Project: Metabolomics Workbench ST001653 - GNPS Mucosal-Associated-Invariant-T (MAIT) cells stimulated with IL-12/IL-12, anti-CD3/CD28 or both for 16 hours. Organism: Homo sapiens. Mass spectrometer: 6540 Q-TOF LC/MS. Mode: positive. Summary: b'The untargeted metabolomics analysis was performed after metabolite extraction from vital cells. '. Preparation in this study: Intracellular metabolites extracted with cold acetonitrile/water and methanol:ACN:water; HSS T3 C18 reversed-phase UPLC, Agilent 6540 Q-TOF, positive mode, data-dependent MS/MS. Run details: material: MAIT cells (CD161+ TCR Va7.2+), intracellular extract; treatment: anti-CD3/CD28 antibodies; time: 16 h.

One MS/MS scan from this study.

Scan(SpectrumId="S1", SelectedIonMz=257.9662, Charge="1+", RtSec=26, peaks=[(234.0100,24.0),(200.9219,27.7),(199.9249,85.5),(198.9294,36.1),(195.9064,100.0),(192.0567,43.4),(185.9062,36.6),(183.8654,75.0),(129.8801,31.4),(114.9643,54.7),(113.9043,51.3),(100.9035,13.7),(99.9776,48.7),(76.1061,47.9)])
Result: Likely inorganic or metal-containing ion. Confidence 0.65.
